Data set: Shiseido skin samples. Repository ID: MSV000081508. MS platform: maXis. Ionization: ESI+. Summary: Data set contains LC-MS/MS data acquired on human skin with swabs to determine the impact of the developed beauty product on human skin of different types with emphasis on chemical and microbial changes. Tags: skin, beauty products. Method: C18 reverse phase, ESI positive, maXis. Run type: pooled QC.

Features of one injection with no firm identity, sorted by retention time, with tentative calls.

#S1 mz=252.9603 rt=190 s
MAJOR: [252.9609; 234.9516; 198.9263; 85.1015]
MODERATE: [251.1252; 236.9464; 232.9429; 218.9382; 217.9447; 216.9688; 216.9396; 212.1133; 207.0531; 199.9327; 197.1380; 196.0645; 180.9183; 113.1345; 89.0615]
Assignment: Likely inorganic or metal-containing ion. A better scan would help confirm this.

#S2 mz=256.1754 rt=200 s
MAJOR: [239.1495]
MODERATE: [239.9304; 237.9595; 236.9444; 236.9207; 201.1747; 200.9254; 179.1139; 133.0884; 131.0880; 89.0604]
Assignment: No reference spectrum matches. Formula: undetermined. Mass differences fit NH3 to 239.1495.

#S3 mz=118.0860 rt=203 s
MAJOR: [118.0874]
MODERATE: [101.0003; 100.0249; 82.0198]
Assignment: Ion formula probably C5H12NO2+.

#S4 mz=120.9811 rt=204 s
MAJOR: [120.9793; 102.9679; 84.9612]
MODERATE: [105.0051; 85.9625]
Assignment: Likely inorganic or metal-containing ion. A better scan would help confirm this.

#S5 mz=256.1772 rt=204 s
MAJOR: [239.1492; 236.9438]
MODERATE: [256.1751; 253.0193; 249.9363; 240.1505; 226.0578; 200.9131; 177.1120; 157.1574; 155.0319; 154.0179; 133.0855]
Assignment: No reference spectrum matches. Formula: undetermined. Mass differences fit NH3 to 239.1492.

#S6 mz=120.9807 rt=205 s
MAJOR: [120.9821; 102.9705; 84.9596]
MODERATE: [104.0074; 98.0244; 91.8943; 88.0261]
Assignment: Likely inorganic or metal-containing ion. A better scan would help confirm this.

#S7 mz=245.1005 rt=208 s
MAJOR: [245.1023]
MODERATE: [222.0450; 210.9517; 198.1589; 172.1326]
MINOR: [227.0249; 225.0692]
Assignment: Ion formula probably C12H13N4O2+. May be an in-source fragment.

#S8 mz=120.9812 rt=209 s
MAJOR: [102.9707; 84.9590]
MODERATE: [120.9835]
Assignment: Likely inorganic or metal-containing ion. A better scan would help confirm this.

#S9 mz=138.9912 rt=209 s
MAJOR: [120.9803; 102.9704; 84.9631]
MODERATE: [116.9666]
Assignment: Likely calcium adduct ion: CaCH7O5+.

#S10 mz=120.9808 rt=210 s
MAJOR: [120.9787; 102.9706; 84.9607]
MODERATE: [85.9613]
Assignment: Likely inorganic or metal-containing ion. A better scan would help confirm this.

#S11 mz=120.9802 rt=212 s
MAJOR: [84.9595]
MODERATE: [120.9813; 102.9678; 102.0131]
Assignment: Likely inorganic or metal-containing ion. A better scan would help confirm this.

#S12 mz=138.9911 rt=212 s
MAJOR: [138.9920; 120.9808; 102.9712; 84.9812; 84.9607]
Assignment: Likely calcium adduct ion: CaCH7O5+.

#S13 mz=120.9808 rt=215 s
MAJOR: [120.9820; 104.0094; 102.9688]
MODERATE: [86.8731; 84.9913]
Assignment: Likely inorganic or metal-containing ion. A better scan would help confirm this.

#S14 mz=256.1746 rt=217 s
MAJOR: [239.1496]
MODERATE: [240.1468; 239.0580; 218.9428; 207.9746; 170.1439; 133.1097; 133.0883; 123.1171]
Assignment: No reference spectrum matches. Formula: undetermined. Mass differences fit NH3 to 239.1496.

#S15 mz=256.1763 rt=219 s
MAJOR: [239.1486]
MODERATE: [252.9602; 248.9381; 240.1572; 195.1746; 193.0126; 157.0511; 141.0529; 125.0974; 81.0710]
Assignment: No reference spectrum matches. Formula: undetermined. Mass differences fit NH3 to 239.1486. Low-mass fragments fit 81.0710 C6H9+.
